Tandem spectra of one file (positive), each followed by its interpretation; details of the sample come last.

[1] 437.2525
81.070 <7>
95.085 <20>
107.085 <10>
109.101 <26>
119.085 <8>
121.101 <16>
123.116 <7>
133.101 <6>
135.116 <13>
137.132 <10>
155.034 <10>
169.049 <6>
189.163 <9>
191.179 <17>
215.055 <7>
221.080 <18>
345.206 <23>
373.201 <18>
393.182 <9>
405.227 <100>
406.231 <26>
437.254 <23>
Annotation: Likely formula C24H36O7 ([M+H]+, ion C24H37O7+). (p = 0.82). Elutes at 12.7 min.
Peak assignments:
- 437.254 = C24H37O7+ precursor
- 405.227 = C23H33O6+ (CH4O lost)
- 373.201 = C22H29O5+ (C2H8O2 lost)
- 345.206 = C21H29O4+ (C3H8O3 lost)
- 221.080 = C12H13O4+
- 215.055 = C9H11O6+
- 191.179 = C14H23+
- 189.163 = C14H21+
- 169.049 = C8H9O4+
- 155.034 = C7H7O4+
- 135.116 = C10H15+
- 133.101 = C10H13+
- 123.116 = C9H15+
- 121.101 = C9H13+
- 119.085 = C9H11+
- 109.101 = C8H13+
- 107.085 = C8H11+
- 95.085 = C7H11+
- 81.070 = C6H9+

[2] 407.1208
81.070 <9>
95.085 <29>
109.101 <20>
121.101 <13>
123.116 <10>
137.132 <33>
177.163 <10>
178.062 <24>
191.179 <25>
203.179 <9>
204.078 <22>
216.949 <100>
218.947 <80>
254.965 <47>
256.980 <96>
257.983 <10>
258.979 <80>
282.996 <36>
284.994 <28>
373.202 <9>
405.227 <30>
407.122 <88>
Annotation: Best ion formula, uncertain: C21H28BrO3+. (p = 0.59). Elutes at 12.7 min.
Peak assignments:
- 407.122 = C21H28BrO3+ precursor
- 282.996 = C12H12BrO3+
- 256.980 = C10H10BrO3+
- 254.965 = C10H8BrO3+
- 216.949 = C7H6BrO3+
- 203.179 = C15H23+
- 191.179 = C14H23+
- 123.116 = C9H15+
- 121.101 = C9H13+
- 109.101 = C8H13+
- 95.085 = C7H11+
- 81.070 = C6H9+

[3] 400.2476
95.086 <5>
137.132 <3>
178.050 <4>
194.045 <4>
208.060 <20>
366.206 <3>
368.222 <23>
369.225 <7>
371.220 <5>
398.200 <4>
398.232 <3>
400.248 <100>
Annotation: Likely formula C24H33NO4 ([M+H]+, ion C24H34NO4+). (p = 0.76). Elutes at 12.7 min.
Chance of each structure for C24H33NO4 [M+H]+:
- 0.09 COC1NC(=O)c2cc(O)c3c(c21)OC1(C3)C(C)CCC2C(C)(C)CCCC21C (in silico)
- 0.07 COC1CC(C)(C)C2CCC(C)C3(C)Cc4cc(O)c5c(c4OC23C1)CNC5=O
- 0.84 none of these
Peak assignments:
- 400.248 = C24H34NO4+ precursor
- 371.220 = C23H31O4+ (CH3N lost)
- 368.222 = C23H30NO3+ (CH4O lost)
- 366.206 = C23H28NO3+ (CH6O lost)
- 208.060 = C10H10NO4+
- 194.045 = C9H8NO4+
- 178.050 = C9H8NO3+
- 95.086 = C7H11+

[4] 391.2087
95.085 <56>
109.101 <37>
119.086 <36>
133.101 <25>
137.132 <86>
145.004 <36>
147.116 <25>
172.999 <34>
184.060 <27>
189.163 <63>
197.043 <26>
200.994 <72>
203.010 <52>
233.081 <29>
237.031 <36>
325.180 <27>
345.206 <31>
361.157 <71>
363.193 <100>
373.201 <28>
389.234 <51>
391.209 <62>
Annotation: Best ion formula, uncertain: C20H32NaO6+. The call may need more than this one scan. (p = 0.50). Elutes at 12.7 min.
Peak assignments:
- 391.209 = C20H32NaO6+ precursor
- 189.163 = C14H21+
- 147.116 = C11H15+
- 133.101 = C10H13+
- 119.086 = C9H11+
- 109.101 = C8H13+
- 95.085 = C7H11+

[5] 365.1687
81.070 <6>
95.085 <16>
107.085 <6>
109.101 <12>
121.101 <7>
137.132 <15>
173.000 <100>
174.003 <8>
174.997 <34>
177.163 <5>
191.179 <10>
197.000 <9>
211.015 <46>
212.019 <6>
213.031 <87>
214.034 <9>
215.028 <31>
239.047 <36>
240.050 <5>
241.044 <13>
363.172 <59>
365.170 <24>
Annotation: By mass alone: 121.101 C9H13+, 109.101 C8H13+, 107.085 C8H11+, 95.085 C7H11+, 81.070 C6H9+. No formula scored well. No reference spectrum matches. Elutes at 12.8 min.

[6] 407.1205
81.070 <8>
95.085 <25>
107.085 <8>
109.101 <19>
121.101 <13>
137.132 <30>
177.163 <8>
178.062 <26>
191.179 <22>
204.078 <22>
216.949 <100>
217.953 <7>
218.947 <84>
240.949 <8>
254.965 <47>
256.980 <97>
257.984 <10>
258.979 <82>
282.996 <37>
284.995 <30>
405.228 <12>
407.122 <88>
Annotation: Best ion formula, uncertain: C21H28BrO3+. (p = 0.59). Elutes at 12.8 min.
Peak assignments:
- 407.122 = C21H28BrO3+ precursor
- 282.996 = C12H12BrO3+
- 256.980 = C10H10BrO3+
- 254.965 = C10H8BrO3+
- 240.949 = C9H6BrO3+
- 216.949 = C7H6BrO3+
- 191.179 = C14H23+
- 121.101 = C9H13+
- 109.101 = C8H13+
- 107.085 = C8H11+
- 95.085 = C7H11+
- 81.070 = C6H9+

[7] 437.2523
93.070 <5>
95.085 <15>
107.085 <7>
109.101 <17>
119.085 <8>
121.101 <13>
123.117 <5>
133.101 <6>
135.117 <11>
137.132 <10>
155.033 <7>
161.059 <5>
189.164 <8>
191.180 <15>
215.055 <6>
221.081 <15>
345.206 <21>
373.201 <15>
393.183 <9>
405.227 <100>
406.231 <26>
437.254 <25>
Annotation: Likely formula C24H36O7 ([M+H]+, ion C24H37O7+). (p = 0.82). Elutes at 12.8 min.
Peak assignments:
- 437.254 = C24H37O7+ precursor
- 405.227 = C23H33O6+ (CH4O lost)
- 373.201 = C22H29O5+ (C2H8O2 lost)
- 345.206 = C21H29O4+ (C3H8O3 lost)
- 221.081 = C12H13O4+
- 215.055 = C9H11O6+
- 191.180 = C14H23+
- 189.164 = C14H21+
- 161.059 = C10H9O2+
- 155.033 = C7H7O4+
- 135.117 = C10H15+
- 133.101 = C10H13+
- 123.117 = C9H15+
- 121.101 = C9H13+
- 119.085 = C9H11+
- 109.101 = C8H13+
- 107.085 = C8H11+
- 95.085 = C7H11+
- 93.070 = C7H9+

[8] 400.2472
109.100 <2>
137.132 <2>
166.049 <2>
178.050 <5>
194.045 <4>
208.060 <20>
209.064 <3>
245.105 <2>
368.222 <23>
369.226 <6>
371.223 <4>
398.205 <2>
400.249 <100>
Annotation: Likely formula C24H33NO4 ([M+H]+, ion C24H34NO4+). (p = 0.76). Elutes at 12.8 min.
Chance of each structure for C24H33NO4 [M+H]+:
- 0.09 COC1NC(=O)c2cc(O)c3c(c21)OC1(C3)C(C)CCC2C(C)(C)CCCC21C (in silico)
- 0.07 COC1CC(C)(C)C2CCC(C)C3(C)Cc4cc(O)c5c(c4OC23C1)CNC5=O
- 0.84 none of these
Peak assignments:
- 400.249 = C24H34NO4+ precursor
- 371.223 = C23H31O4+ (CH3N lost)
- 368.222 = C23H30NO3+ (CH4O lost)
- 208.060 = C10H10NO4+
- 194.045 = C9H8NO4+
- 178.050 = C9H8NO3+
- 166.049 = C8H8NO3+
- 109.100 = C8H13+

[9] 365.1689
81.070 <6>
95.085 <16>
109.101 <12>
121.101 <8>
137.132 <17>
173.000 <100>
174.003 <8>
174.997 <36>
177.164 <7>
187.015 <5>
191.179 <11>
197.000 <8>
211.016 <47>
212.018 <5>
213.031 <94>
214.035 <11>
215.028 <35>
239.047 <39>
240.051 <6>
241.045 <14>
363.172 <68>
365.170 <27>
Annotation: By mass alone: 121.101 C9H13+, 109.101 C8H13+, 95.085 C7H11+, 81.070 C6H9+. No formula scored well. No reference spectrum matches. Elutes at 12.8 min.

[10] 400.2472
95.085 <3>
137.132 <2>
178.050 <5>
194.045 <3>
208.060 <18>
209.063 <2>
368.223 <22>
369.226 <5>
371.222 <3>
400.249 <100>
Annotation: Likely formula C24H33NO4 ([M+H]+, ion C24H34NO4+). (p = 0.77). Elutes at 12.8 min.
Chance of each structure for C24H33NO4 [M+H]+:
- 0.09 COC1NC(=O)c2cc(O)c3c(c21)OC1(C3)C(C)CCC2C(C)(C)CCCC21C (in silico)
- 0.07 COC1CC(C)(C)C2CCC(C)C3(C)Cc4cc(O)c5c(c4OC23C1)CNC5=O
- 0.84 none of these
Peak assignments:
- 400.249 = C24H34NO4+ precursor
- 371.222 = C23H31O4+ (CH3N lost)
- 368.223 = C23H30NO3+ (CH4O lost)
- 208.060 = C10H10NO4+
- 194.045 = C9H8NO4+
- 178.050 = C9H8NO3+
- 95.085 = C7H11+

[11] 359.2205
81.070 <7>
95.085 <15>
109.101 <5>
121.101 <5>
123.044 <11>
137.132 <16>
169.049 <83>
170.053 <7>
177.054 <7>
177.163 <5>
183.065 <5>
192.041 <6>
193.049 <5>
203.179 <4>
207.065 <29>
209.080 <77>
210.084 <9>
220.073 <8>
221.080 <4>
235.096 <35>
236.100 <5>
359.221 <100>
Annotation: Likely formula C22H30O4 ([M+H]+, ion C22H31O4+). (p = 0.87). Elutes at 12.8 min.
Peak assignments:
- 359.221 = C22H31O4+ precursor
- 235.096 = C13H15O4+
- 221.080 = C12H13O4+
- 209.080 = C11H13O4+
- 207.065 = C11H11O4+
- 203.179 = C15H23+
- 193.049 = C10H9O4+
- 183.065 = C9H11O4+
- 177.054 = C10H9O3+
- 169.049 = C8H9O4+
- 123.044 = C7H7O2+
- 121.101 = C9H13+
- 109.101 = C8H13+
- 95.085 = C7H11+
- 81.070 = C6H9+

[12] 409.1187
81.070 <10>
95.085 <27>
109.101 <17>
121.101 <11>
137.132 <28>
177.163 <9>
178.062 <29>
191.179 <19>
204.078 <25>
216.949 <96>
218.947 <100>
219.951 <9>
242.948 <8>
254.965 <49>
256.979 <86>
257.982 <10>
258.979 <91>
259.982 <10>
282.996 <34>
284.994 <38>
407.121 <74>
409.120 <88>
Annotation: By mass alone: 121.101 C9H13+, 109.101 C8H13+, 95.085 C7H11+, 81.070 C6H9+. Candidate ion formulas, none certain: C19H23Cl2N4O2+, score 0.14. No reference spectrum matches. Elutes at 12.8 min.

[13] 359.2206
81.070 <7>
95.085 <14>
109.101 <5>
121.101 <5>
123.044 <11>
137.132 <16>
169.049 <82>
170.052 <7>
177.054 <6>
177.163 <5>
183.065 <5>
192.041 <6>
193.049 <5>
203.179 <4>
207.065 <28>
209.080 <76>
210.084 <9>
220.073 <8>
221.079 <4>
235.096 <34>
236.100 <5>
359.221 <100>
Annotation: Likely formula C22H30O4 ([M+H]+, ion C22H31O4+). (p = 0.87). Elutes at 12.8 min.
Peak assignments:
- 359.221 = C22H31O4+ precursor
- 235.096 = C13H15O4+
- 221.079 = C12H13O4+
- 209.080 = C11H13O4+
- 207.065 = C11H11O4+
- 203.179 = C15H23+
- 193.049 = C10H9O4+
- 183.065 = C9H11O4+
- 177.054 = C10H9O3+
- 169.049 = C8H9O4+
- 123.044 = C7H7O2+
- 121.101 = C9H13+
- 109.101 = C8H13+
- 95.085 = C7H11+
- 81.070 = C6H9+

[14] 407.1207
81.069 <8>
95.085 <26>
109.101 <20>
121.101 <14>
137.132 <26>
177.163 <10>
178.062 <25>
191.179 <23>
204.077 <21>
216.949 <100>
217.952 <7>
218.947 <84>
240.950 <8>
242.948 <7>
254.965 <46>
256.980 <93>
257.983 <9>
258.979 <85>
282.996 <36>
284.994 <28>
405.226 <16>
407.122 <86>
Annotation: Best ion formula, uncertain: C21H28BrO3+. (p = 0.59). Elutes at 12.8 min.
Peak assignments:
- 407.122 = C21H28BrO3+ precursor
- 282.996 = C12H12BrO3+
- 256.980 = C10H10BrO3+
- 254.965 = C10H8BrO3+
- 240.950 = C9H6BrO3+
- 216.949 = C7H6BrO3+
- 191.179 = C14H23+
- 121.101 = C9H13+
- 109.101 = C8H13+
- 95.085 = C7H11+
- 81.069 = C6H9+

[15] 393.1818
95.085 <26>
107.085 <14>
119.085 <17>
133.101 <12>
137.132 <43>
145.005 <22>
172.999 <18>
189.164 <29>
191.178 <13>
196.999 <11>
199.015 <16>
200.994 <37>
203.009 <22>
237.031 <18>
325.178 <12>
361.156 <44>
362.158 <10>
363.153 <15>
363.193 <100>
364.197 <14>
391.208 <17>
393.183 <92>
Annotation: Likely formula C22H29ClO4 ([M+H]+, ion C22H30ClO4+). (p = 0.77). Elutes at 12.9 min.
Peak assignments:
- 393.183 = C22H30ClO4+ precursor
- 361.156 = C21H26ClO3+ (CH4O lost)
- 325.178 = C21H25O3+ (CH5ClO lost)
- 237.031 = C12H10ClO3+
- 203.009 = C8H8ClO4+
- 200.994 = C8H6ClO4+
- 199.015 = C9H8ClO3+
- 196.999 = C9H6ClO3+
- 191.178 = C14H23+
- 189.164 = C14H21+
- 172.999 = C7H6ClO3+
- 145.005 = C6H6ClO2+
- 133.101 = C10H13+
- 119.085 = C9H11+
- 107.085 = C8H11+
- 95.085 = C7H11+

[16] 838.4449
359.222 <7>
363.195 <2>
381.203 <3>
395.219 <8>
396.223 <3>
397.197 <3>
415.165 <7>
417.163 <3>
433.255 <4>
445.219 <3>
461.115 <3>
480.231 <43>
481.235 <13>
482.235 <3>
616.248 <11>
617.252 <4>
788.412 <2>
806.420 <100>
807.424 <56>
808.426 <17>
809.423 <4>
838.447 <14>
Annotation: Likely formula C45H63N3O12 ([M+H]+, ion C45H64N3O12+). (p = 0.70). Elutes at 12.9 min.
Chance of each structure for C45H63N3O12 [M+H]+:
- 0.35 COC1C=COC2(C)Oc3c(C)c(O)c4c(O)c(c(N5CCN(CC(C)C)CC5)c(O)c4c3C2=O)NC(=O)C(C)=CC=CC(C)C(O)C(C)C(O)C(C)C(OC(C)=O)C1C
- 0.65 none of these
Peak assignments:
- 838.447 = C45H64N3O12+ precursor
- 809.423 = C44H61N2O12+ (CH3N lost)
- 806.420 = C44H60N3O11+ (CH4O lost)
- 616.248 = C30H38N3O11+
- 480.231 = C23H34N3O8+
- 359.222 = C22H31O4+

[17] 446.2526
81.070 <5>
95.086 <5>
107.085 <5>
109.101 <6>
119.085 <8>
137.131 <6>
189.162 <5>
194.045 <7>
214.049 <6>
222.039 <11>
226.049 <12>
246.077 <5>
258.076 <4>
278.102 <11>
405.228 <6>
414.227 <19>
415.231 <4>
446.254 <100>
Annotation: Best ion formula, uncertain: C25H36NO6+. (p = 0.68). Elutes at 12.9 min.
Peak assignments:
- 446.254 = C25H36NO6+ precursor
- 414.227 = C24H32NO5+ (CH4O lost)
- 405.228 = C23H33O6+ (C2H3N lost)
- 278.102 = C14H16NO5+
- 258.076 = C14H12NO4+
- 246.077 = C13H12NO4+
- 226.049 = C13H8NO3+
- 222.039 = C10H8NO5+
- 214.049 = C12H8NO3+
- 194.045 = C9H8NO4+
- 189.162 = C14H21+
- 119.085 = C9H11+
- 109.101 = C8H13+
- 107.085 = C8H11+
- 95.086 = C7H11+
- 81.070 = C6H9+

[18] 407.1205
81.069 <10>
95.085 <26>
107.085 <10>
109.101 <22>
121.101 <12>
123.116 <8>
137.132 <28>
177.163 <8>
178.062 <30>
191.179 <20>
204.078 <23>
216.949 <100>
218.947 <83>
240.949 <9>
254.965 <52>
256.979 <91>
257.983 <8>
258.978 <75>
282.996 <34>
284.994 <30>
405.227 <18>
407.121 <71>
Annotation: Best ion formula, uncertain: C21H28BrO3+. (p = 0.59). Elutes at 12.9 min.
Peak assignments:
- 407.121 = C21H28BrO3+ precursor
- 282.996 = C12H12BrO3+
- 256.979 = C10H10BrO3+
- 254.965 = C10H8BrO3+
- 240.949 = C9H6BrO3+
- 216.949 = C7H6BrO3+
- 191.179 = C14H23+
- 123.116 = C9H15+
- 121.101 = C9H13+
- 109.101 = C8H13+
- 107.085 = C8H11+
- 95.085 = C7H11+
- 81.069 = C6H9+

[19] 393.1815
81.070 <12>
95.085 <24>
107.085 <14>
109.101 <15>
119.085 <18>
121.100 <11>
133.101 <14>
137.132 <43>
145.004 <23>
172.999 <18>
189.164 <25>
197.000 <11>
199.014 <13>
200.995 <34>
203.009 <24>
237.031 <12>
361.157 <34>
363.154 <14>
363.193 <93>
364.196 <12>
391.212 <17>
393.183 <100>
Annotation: Likely formula C22H29ClO4 ([M+H]+, ion C22H30ClO4+). (p = 0.78). Elutes at 12.9 min.
Peak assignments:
- 393.183 = C22H30ClO4+ precursor
- 361.157 = C21H26ClO3+ (CH4O lost)
- 237.031 = C12H10ClO3+
- 203.009 = C8H8ClO4+
- 200.995 = C8H6ClO4+
- 199.014 = C9H8ClO3+
- 197.000 = C9H6ClO3+
- 189.164 = C14H21+
- 172.999 = C7H6ClO3+
- 145.004 = C6H6ClO2+
- 133.101 = C10H13+
- 121.100 = C9H13+
- 119.085 = C9H11+
- 109.101 = C8H13+
- 107.085 = C8H11+
- 95.085 = C7H11+
- 81.070 = C6H9+

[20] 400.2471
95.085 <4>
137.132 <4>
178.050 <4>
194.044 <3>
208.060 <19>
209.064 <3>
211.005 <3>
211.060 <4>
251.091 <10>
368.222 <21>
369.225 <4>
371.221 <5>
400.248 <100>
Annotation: Likely formula C24H33NO4 ([M+H]+, ion C24H34NO4+). (p = 0.76). Elutes at 12.9 min.
Chance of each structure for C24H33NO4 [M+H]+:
- 0.09 COC1NC(=O)c2cc(O)c3c(c21)OC1(C3)C(C)CCC2C(C)(C)CCCC21C (in silico)
- 0.07 COC1CC(C)(C)C2CCC(C)C3(C)Cc4cc(O)c5c(c4OC23C1)CNC5=O
- 0.84 none of these
Peak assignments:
- 400.248 = C24H34NO4+ precursor
- 371.221 = C23H31O4+ (CH3N lost)
- 368.222 = C23H30NO3+ (CH4O lost)
- 208.060 = C10H10NO4+
- 194.044 = C9H8NO4+
- 178.050 = C9H8NO3+
- 95.085 = C7H11+

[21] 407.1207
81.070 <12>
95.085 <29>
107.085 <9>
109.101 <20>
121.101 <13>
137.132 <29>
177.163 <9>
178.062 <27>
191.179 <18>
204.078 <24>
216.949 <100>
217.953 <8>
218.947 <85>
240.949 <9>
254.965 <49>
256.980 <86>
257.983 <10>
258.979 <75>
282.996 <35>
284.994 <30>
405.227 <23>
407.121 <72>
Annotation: Best ion formula, uncertain: C21H28BrO3+. (p = 0.59). Elutes at 12.9 min.
Peak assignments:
- 407.121 = C21H28BrO3+ precursor
- 282.996 = C12H12BrO3+
- 256.980 = C10H10BrO3+
- 254.965 = C10H8BrO3+
- 240.949 = C9H6BrO3+
- 216.949 = C7H6BrO3+
- 191.179 = C14H23+
- 121.101 = C9H13+
- 109.101 = C8H13+
- 107.085 = C8H11+
- 95.085 = C7H11+
- 81.070 = C6H9+

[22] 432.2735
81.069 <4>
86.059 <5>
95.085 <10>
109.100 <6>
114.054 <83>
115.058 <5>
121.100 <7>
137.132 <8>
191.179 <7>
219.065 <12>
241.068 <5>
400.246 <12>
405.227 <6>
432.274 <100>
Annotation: Likely formula C25H37NO5 ([M+H]+, ion C25H38NO5+). (p = 0.76). Elutes at 12.9 min.
Peak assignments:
- 432.274 = C25H38NO5+ precursor
- 400.246 = C24H34NO4+ (CH4O lost)
- 219.065 = C12H11O4+
- 191.179 = C14H23+
- 121.100 = C9H13+
- 114.054 = C5H8NO2+
- 109.100 = C8H13+
- 95.085 = C7H11+
- 86.059 = C4H8NO+
- 81.069 = C6H9+

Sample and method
Source: Ircinia (sponge)
Study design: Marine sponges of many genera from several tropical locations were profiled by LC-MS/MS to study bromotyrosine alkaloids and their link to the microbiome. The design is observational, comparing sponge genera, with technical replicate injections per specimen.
Extract: dichloromethane-methanol (1:1)
Method: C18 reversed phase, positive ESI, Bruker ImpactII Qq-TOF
Setting: Solomon Islands
Material: frozen sponge tissue
Dataset: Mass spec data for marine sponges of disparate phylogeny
